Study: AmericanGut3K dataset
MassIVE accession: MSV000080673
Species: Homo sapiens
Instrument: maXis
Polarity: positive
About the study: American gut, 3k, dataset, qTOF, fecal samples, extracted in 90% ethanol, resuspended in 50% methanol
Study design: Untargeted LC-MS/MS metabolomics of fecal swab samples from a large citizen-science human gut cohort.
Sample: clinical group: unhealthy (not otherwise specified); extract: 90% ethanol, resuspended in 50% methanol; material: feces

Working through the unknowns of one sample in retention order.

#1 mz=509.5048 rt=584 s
# s, over 40%
254.248 [C16H32NO+], 282.280 [C18H36NO+], 509.507 [C32H65N2O2+ (precursor)]
# m, 10 to 40%
191.001, 253.269, 255.253, 281.305, 283.281, 310.309 [C20H40NO+]
# w, up to 10%
83.086 [C6H11+], 148.011, 216.834, 256.269, 257.213, 262.084, 271.271, 299.213, 299.306 [C18H39N2O+], 329.175, 340.955, 381.331, 507.328
Call: [M+H]+ of C32H64N2O2; a weak lead is N-[2-(tetradecanoylamino)ethyl]hexadecanamide, CCCCCCCCCCCCCCCC(=O)NCCNC(=O)CCCCCCCCCCCCC or something close to it. A better scan would help confirm this.
Ranked candidates for C32H64N2O2 [M+H]+: N-[2-(tetradecanoylamino)ethyl]hexadecanamide, CCCCCCCCCCCCCCCC(=O)NCCNC(=O)CCCCCCCCCCCCC 0.60; not listed 0.40

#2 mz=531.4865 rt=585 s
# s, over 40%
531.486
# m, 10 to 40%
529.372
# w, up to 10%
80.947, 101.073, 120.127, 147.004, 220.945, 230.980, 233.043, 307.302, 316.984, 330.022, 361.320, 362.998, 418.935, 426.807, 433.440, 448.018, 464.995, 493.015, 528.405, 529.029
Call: Ion formula probably C32H64N2NaO2+. Another ion of the same compound would help confirm this.

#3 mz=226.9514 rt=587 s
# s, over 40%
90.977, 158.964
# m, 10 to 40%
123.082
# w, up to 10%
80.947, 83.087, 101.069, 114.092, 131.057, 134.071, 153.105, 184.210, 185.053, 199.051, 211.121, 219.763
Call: Reads as inorganic or metal-containing ion.

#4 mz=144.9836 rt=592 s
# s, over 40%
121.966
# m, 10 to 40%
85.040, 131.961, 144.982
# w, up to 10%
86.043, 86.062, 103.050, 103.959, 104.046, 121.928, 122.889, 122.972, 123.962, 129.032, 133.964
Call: Ion formula probably C5H2N2NaS+. A better scan would help confirm this. Much of the strong signal is not assigned to this ion.

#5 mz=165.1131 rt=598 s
# s, over 40%
124.086 [C6H10N3+ (C2H3N lost)], 165.113 [C8H13N4+ (precursor)]
# w, up to 10%
83.060 [C4H7N2+ (C4H6N2 lost)], 84.045, 98.070, 107.053, 123.094, 125.059, 125.081 [C5H9N4+ (C3H4 lost)], 126.011, 134.075, 137.109, 138.102 [C7H12N3+ (HCN lost)], 139.182, 147.096, 148.088, 149.071
Call: Ion formula C8H13N4+; adduct and structure open. A better scan would help confirm this.

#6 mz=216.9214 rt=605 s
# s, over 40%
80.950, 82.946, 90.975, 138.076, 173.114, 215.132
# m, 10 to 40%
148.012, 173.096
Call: Ion formula probably C5H4Cl3O3+. A better scan would help confirm this.

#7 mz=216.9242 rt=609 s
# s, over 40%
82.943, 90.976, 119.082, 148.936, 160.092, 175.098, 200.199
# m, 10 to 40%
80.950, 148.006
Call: Likely salt cluster ion: C2O2ClF3Na3+. A better scan would help confirm this.

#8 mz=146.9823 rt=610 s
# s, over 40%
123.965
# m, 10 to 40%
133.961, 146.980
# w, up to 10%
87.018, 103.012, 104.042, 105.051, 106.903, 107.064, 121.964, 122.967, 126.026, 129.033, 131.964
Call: Reads as inorganic or metal-containing ion.

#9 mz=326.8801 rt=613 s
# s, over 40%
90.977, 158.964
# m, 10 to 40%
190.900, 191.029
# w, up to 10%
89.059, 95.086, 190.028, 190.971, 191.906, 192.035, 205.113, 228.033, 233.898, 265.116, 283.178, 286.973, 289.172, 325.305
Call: Small ions: 95.086 C7H11+, 89.059 C4H9O2+.

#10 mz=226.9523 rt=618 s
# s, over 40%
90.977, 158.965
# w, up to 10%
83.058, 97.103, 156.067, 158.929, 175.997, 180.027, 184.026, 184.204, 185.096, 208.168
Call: Likely salt cluster ion: C3HO4F3Na3+.

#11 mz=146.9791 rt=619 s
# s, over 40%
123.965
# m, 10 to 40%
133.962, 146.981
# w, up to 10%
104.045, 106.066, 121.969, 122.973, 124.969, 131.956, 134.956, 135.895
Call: Reads as inorganic or metal-containing ion.

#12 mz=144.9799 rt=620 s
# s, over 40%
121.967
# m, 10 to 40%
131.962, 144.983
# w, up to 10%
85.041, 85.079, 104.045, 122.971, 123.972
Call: Reads as inorganic or metal-containing ion.

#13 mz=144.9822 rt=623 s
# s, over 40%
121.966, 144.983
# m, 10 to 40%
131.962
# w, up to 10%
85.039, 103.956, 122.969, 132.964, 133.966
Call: Reads as inorganic or metal-containing ion.

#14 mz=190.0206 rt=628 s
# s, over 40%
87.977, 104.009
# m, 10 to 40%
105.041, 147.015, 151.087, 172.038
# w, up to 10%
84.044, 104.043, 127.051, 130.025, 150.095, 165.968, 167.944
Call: Neutral losses: HNCO to 147.015.

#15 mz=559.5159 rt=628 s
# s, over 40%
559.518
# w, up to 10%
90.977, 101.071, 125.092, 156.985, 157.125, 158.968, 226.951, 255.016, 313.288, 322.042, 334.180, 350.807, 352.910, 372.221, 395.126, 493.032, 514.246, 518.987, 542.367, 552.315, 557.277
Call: Ion formula probably C34H68N2NaO2+. Another ion of the same compound would help confirm this.

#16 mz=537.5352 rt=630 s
# s, over 40%
282.279 [C18H36NO+], 537.535 [C34H69N2O2+ (precursor)]
# m, 10 to 40%
281.296 [C18H37N2+], 283.285, 299.306 [C18H39N2O+]
# w, up to 10%
104.003, 190.013, 216.909, 223.937, 233.025, 254.247, 254.265, 256.268, 271.277, 283.321, 284.285, 300.311, 325.994, 479.326, 480.337, 496.060, 535.328
Call: [M+H]+ of C34H68N2O2; a weak lead is N-[2-(hexadecanoylamino)ethyl]hexadecanamide, CCCCCCCCCCCCCCCC(=O)NCCNC(=O)CCCCCCCCCCCCCCC or something close to it.
Ranked candidates for C34H68N2O2 [M+H]+: N-[2-(hexadecanoylamino)ethyl]hexadecanamide, CCCCCCCCCCCCCCCC(=O)NCCNC(=O)CCCCCCCCCCCCCCC 0.66; not listed 0.34
